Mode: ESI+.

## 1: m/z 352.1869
86.097 44 (C5H12N+)
112.976 7
135.865 8
136.076 9 (C8H10NO+)
143.118 100 (C7H15N2O+)
165.054 9 (C9H9O3+)
171.112 9 (C8H15N2O2+)
182.081 34 (C9H12NO3+)
236.076 8
What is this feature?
[M+H]+ of C17H25N3O5; a weak lead is Gly-Ile-Tyr, CCC(C)C(NC(=O)CN)C(=O)NC(Cc1ccc(O)cc1)C(=O)O or something close to it. (p = 0.52). RT = 2.0 min.
Structure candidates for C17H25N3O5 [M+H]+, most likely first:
Gly-Leu-Tyr, CC(C)CC(NC(=O)CN)C(=O)NC(Cc1ccc(O)cc1)C(=O)O: 0.20
Gly-Ile-Tyr, CCC(C)C(NC(=O)CN)C(=O)NC(Cc1ccc(O)cc1)C(=O)O: 0.12
not listed: 0.68

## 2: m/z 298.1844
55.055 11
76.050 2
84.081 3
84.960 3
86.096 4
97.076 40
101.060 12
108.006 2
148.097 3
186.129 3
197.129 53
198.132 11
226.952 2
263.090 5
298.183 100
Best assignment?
Tentative composition C15H25N2O4+. The selected precursor is its M+1 isotope peak. (p = 0.69). RT = 2.0 min

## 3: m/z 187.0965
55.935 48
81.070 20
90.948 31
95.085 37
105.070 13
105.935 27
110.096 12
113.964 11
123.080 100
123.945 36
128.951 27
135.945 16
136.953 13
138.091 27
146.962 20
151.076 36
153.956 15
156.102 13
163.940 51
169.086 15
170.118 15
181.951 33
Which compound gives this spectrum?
Composition C9H15O4+; not identified further. A better scan would help confirm this. Some main peaks are unassigned, so the spectrum may be mixed. RT = 2.1 min

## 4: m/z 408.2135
65.024 5 (CH5O3+)
81.909 4
84.081 5 (C5H10N+)
86.096 100 (C5H12N+)
116.036 4
120.081 93 (C8H10N+)
129.102 5 (C6H13N2O+)
148.061 7 (C5H10NO4+)
200.138 6 (C9H18N3O2+)
233.165 64 (C14H21N2O+)
261.161 9 (C15H21N2O2+)
Which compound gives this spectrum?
C20H30N3O6+; most likely C20H29N3O6 as [M+H]+. No structure assigned. (p = 0.99). RT = 2.2 min.
Structure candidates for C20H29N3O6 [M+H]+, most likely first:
Leu-Phe-Glu, CC(C)CC(N)C(=O)NC(Cc1ccccc1)C(=O)NC(CCC(=O)O)C(=O)O: 0.28
Ile-Phe-Glu, CCC(C)C(N)C(=O)NC(Cc1ccccc1)C(=O)NC(CCC(=O)O)C(=O)O: 0.17
not listed: 0.55

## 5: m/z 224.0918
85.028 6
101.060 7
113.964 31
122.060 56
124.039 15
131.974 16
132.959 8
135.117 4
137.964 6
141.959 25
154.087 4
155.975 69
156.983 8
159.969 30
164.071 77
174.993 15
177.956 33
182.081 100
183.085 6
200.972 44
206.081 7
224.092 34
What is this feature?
Composition C11H14NO4+; not identified further. A better scan would help confirm this. RT = 2.3 min

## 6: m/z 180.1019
55.055 31 (C4H7+)
56.965 37
59.050 5 (C3H7O+)
80.050 89 (C5H6N+)
83.049 16 (C5H7O+)
84.960 10
94.065 6 (C6H8N+)
101.060 55 (C5H9O2+)
105.070 5 (C8H9+)
111.968 37
116.002 18
120.081 5 (C8H10N+)
129.979 23
134.012 10
139.039 5
139.982 18
150.092 11 (C9H12NO+)
155.975 4
157.974 6
157.993 13
163.075 5 (C10H11O2+)
180.102 100 (C10H14NO2+ (precursor))
Which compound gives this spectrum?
Tentative composition C10H14NO2+. (p = 0.84). RT = 2.3 min.
Structure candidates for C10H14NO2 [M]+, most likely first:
carboxybutylpyridinium, O=C(O)CCCC[n+]1ccccc1: 0.24
not listed: 0.76

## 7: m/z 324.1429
72.081 5 (C4H10N+)
84.081 3
86.097 5 (C5H12N+)
127.039 28 (C6H7O3+)
129.102 3
131.053 3
136.076 4
152.107 11 (C9H14NO+)
154.086 5 (C8H12NO2+)
164.070 5 (C9H10NO2+)
177.102 3
193.109 3
196.097 13 (C10H14NO3+)
198.112 100 (C10H16NO3+)
199.115 4
251.832 3
306.182 3
Which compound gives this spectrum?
C16H22NO6+; most likely C16H21NO6 as [M+H]+. No structure assigned. (p = 0.83). RT = 2.3 min

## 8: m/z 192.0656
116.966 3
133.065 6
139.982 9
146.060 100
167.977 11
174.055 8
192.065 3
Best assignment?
Neutral losses: CH2O2 to 146.060. Candidate ion formulas, none certain: C10H10NO3+ 0.96. If right, neutral C10H9NO3, [M+H]+. If C10H10NO3+: fragments: 174.055 C10H8NO2+, 146.060 C9H8NO+, 133.065 C9H9O+. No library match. RT = 2.3 min

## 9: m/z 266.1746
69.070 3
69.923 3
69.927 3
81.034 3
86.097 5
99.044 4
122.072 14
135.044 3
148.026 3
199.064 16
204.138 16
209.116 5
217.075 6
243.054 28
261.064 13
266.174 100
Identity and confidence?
Tentative composition C15H24NO3+. RT = 2.3 min

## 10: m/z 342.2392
70.065 12 (C4H8N+)
86.097 100 (C5H12N+)
87.044 4 (C4H7O2+)
105.034 9 (C7H5O+)
116.071 56 (C5H10NO2+)
163.076 9 (C10H11O2+)
199.180 38 (C11H23N2O+)
227.176 14 (C12H23N2O2+)
283.060 3
301.072 13
Which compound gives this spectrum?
[M+H]+ of C17H31N3O4; a weak lead is Ile-Ile-Pro, CCC(C)C(N)C(=O)NC(C(=O)N1CCCC1C(=O)O)C(C)CC or something close to it. (p = 0.52). RT = 2.3 min.
Structure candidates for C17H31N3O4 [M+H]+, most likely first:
Ile-Ile-Pro, CCC(C)C(N)C(=O)NC(C(=O)N1CCCC1C(=O)O)C(C)CC: 0.25
Ile-Leu-Pro, CCC(C)C(N)C(=O)NC(CC(C)C)C(=O)N1CCCC1C(=O)O: 0.08
Leu-Ile-Pro, CCC(C)C(NC(=O)C(N)CC(C)C)C(=O)N1CCCC1C(=O)O: 0.05
Leu-Leu-Pro, CC(C)CC(N)C(=O)NC(CC(C)C)C(=O)N1CCCC1C(=O)O: 0.05
not listed: 0.57

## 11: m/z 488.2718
72.081 43 (C4H10N+)
84.045 13 (C4H6NO+)
86.097 70 (C5H12N+)
102.055 9 (C4H8NO2+)
132.102 47 (C6H14NO2+)
143.118 100 (C7H15N2O+)
169.061 5 (C7H9N2O3+)
171.113 54 (C8H15N2O2+)
189.123 16 (C8H17N2O3+)
229.118 3
254.150 14 (C12H20N3O3+)
282.145 3
300.155 29 (C13H22N3O5+)
301.159 3
318.165 5 (C13H24N3O6+)
459.381 3
What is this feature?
C21H38N5O8+; most likely C21H37N5O8 as [M+H]+. No structure assigned. (p = 0.88). RT = 2.3 min

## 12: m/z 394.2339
67.002 4 (H3O4+)
70.065 9 (C4H8N+)
72.081 26 (C4H10N+)
72.927 4
86.096 100 (C5H12N+)
86.896 4
87.100 5
104.960 5
120.081 57 (C8H10N+)
141.148 5
185.165 42 (C10H21N2O+)
213.160 11 (C11H21N2O2+)
233.165 10 (C14H21N2O+)
261.160 7 (C15H21N2O2+)
368.654 5
381.071 6
What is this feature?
C20H32N3O5+; most likely C20H31N3O5 as [M+H]+. No structure assigned. A better scan would help confirm this. (p = 0.92). RT = 2.4 min.
Structure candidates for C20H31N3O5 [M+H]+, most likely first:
Ile-Val-Tyr, CCC(C)C(N)C(=O)NC(C(=O)NC(Cc1ccc(O)cc1)C(=O)O)C(C)C: 0.06
Val-Ile-Tyr, CCC(C)C(NC(=O)C(N)C(C)C)C(=O)NC(Cc1ccc(O)cc1)C(=O)O: 0.04
not listed: 0.90

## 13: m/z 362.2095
52.974 4
70.065 19 (C4H8N+)
72.081 81 (C4H10N+)
84.081 7 (C5H10N+)
86.096 67 (C5H12N+)
116.071 100 (C5H10NO2+)
120.081 98 (C8H10N+)
185.165 51 (C10H21N2O+)
213.161 7 (C11H21N2O2+)
219.149 48 (C13H19N2O+)
239.291 5
247.143 7 (C14H19N2O2+)
314.774 5
362.207 10 (C19H28N3O4+ (precursor))
What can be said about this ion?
C19H28N3O4+; most likely C19H27N3O4 as [M+H]+. No structure assigned. (p = 0.89). RT = 2.4 min.
Structure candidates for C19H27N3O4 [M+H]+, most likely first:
Val-Phe-Pro, CC(C)C(N)C(=O)NC(Cc1ccccc1)C(=O)N1CCCC1C(=O)O: 0.43
not listed: 0.57

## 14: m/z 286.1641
70.065 11 (C4H8N+)
72.081 4 (C4H10N+)
84.044 4
84.081 4 (C5H10N+)
86.096 12 (C5H12N+)
128.070 3
144.066 17 (C6H10NO3+)
172.060 100 (C7H10NO4+)
240.158 5 (C13H22NO3+)
240.911 3
Best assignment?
C14H24NO5+; most likely C14H23NO5 as [M+H]+. No structure assigned. A better scan would help confirm this. (p = 0.84). RT = 2.4 min

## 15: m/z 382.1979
84.081 4
86.096 15 (C5H12N+)
87.055 11 (C3H7N2O+)
132.102 4
136.076 41 (C8H10NO+)
140.068 4
160.076 5 (C10H10NO+)
178.086 21 (C10H12NO2+)
197.162 4
223.108 100 (C11H15N2O3+)
224.112 3
251.104 7 (C12H15N2O4+)
279.196 4
295.102 3
What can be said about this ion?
[M+H]+ of C18H27N3O6; a weak lead is Ser-Tyr-Ile, CCC(C)C(NC(=O)C(Cc1ccc(O)cc1)NC(=O)C(N)CO)C(=O)O or something close to it. Class: Polypeptides. (p = 0.52). RT = 2.4 min.
Structure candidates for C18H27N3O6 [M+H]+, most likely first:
Ser-Tyr-Ile, CCC(C)C(NC(=O)C(Cc1ccc(O)cc1)NC(=O)C(N)CO)C(=O)O: 0.18
Ser-Tyr-Leu, CC(C)CC(NC(=O)C(Cc1ccc(O)cc1)NC(=O)C(N)CO)C(=O)O: 0.13
not listed: 0.69

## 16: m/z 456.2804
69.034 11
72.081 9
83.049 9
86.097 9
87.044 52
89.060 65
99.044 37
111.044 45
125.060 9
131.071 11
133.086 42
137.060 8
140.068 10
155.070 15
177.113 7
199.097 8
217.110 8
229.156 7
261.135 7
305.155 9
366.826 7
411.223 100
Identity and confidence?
Neutral losses: C2H7N to 411.223. Small ions: 133.086 C6H13O3+, 131.071 C6H11O3+, 111.044 C6H7O2+, 89.060 C4H9O2+, 87.044 C4H7O2+, 86.097 C5H12N+, 83.049 C5H7O+, 72.081 C4H10N+, 69.034 C4H5O+. Commonly read as 133.086 (polyethylene glycol unit), 89.060 (polyethylene glycol unit), though other structures fit. Formula: undetermined. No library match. RT = 2.4 min

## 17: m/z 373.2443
70.065 8 (C4H8N+)
72.081 11 (C4H10N+)
83.060 6 (C4H7N2+)
84.045 7 (C4H6NO+)
84.081 7 (C5H10N+)
86.097 100 (C5H12N+)
102.055 5 (C4H8NO2+)
108.124 5
129.066 8 (C5H9N2O2+)
132.102 53 (C6H14NO2+)
136.075 6
157.133 8 (C8H17N2O+)
196.145 51 (C10H18N3O+)
197.129 27 (C10H17N2O2+)
197.146 6
214.108 5 (C10H16NO4+)
214.155 8 (C10H20N3O2+)
267.046 5
355.235 8 (C17H31N4O4+)
355.880 6
What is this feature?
[M+H]+ of C17H32N4O5; a weak lead is Gln-Leu-Ile, CCC(C)C(NC(=O)C(CC(C)C)NC(=O)C(N)CCC(N)=O)C(=O)O or something close to it. (p = 0.52). RT = 2.4 min.
Structure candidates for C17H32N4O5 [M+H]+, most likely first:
Gln-Ile-Leu, CCC(C)C(NC(=O)C(N)CCC(N)=O)C(=O)NC(CC(C)C)C(=O)O: 0.08
Gln-Leu-Ile, CCC(C)C(NC(=O)C(CC(C)C)NC(=O)C(N)CCC(N)=O)C(=O)O: 0.05
Gln-Leu-Leu, CC(C)CC(NC(=O)C(CC(C)C)NC(=O)C(N)CCC(N)=O)C(=O)O: 0.05
not listed: 0.82

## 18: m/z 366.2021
70.065 6 (C4H8N+)
72.081 20 (C4H10N+)
74.060 7 (C3H8NO+)
84.045 5 (C4H6NO+)
85.996 4
86.096 28 (C5H12N+)
101.071 14 (C4H9N2O+)
120.080 5 (C8H10N+)
128.107 5 (C7H14NO+)
129.102 6 (C6H13N2O+)
136.076 100 (C8H10NO+)
150.120 4
173.129 88 (C8H17N2O2+)
194.036 4
201.124 17 (C9H17N2O3+)
207.113 62 (C11H15N2O2+)
235.107 6 (C12H15N2O3+)
Annotation?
[M+H]+ of C18H27N3O5; a weak lead is Thr-Val-Phe, CC(C)C(NC(=O)C(N)C(C)O)C(=O)NC(Cc1ccccc1)C(=O)O or something close to it. (p = 0.58). RT = 2.4 min.
Structure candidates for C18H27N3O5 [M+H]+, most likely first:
Thr-Val-Phe, CC(C)C(NC(=O)C(N)C(C)O)C(=O)NC(Cc1ccccc1)C(=O)O: 0.58
Val-Thr-Phe, CC(C)C(N)C(=O)NC(C(=O)NC(Cc1ccccc1)C(=O)O)C(C)O: 0.03
not listed: 0.39

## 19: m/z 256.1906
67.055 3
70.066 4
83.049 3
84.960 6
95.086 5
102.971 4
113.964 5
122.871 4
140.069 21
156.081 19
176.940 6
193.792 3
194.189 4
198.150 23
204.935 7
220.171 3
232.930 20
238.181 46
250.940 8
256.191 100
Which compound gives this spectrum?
Tentative composition C14H26NO3+. RT = 2.4 min

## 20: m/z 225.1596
84.960 11
95.086 2
99.044 3 (C5H7O2+)
105.070 2 (C8H9+)
119.086 3 (C9H11+)
123.080 5 (C8H11O+)
137.097 2
139.076 10 (C8H11O2+)
143.997 9
147.080 2
149.096 2 (C10H13O+)
156.975 2
161.096 2
162.007 22
165.092 2
179.106 3 (C11H15O2+)
180.018 3
184.970 2
207.150 56 (C12H19N2O+)
208.151 3
225.160 100 (C12H21N2O2+ (precursor))
Annotation?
Tentative composition C12H21N2O2+. (p = 0.78). RT = 2.5 min

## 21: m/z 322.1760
72.081 32 (C4H10N+)
120.081 39 (C8H10N+)
124.076 13 (C7H10NO+)
129.102 100 (C6H13N2O+)
142.050 4 (C6H8NO3+)
157.097 19 (C7H13N2O2+)
166.086 42 (C9H12NO2+)
193.139 4
Best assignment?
[M+H]+ of C16H23N3O4; a weak lead is Val-Gly-Phe, CC(C)C(N)C(=O)NCC(=O)NC(Cc1ccccc1)C(=O)O or something close to it. (p = 0.68). RT = 2.5 min.
Structure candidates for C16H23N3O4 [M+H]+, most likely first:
Val-Gly-Phe, CC(C)C(N)C(=O)NCC(=O)NC(Cc1ccccc1)C(=O)O: 0.68
not listed: 0.32

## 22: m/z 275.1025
56.945 3
83.086 4
84.081 7 (C5H10N+)
84.960 4
86.096 4
101.060 4 (C5H9O2+)
112.076 13 (C6H10NO+)
130.086 8
140.071 16 (C7H10NO2+)
153.091 4
159.091 4 (C10H11N2+)
172.076 8 (C11H10NO+)
202.086 100 (C12H12NO2+)
203.089 26
210.951 6
215.082 48 (C12H11N2O2+)
224.107 6
229.097 15 (C13H13N2O2+)
256.133 51
257.094 31
257.135 21
275.103 63 (C14H15N2O4+ (precursor))
Identity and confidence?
C14H15N2O4+; most likely C14H14N2O4 as [M+H]+. No structure assigned. A better scan would help confirm this. (p = 0.90). RT = 2.5 min.
Structure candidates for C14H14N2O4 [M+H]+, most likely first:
CC1(C(=O)O)NC(C(=O)O)Cc2c1[nH]c1ccccc21: 0.28
O=C(O)CC1NC(C(=O)O)Cc2c1[nH]c1ccccc21 (in silico): 0.08
not listed: 0.64

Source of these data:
Source: Homo sapiens
MS platform: Q Exactive
Dilution factor: DF10
Material: feces
Dose: 20 mg feces
Method: C18 RP-UHPLC Q Exactive positive
Data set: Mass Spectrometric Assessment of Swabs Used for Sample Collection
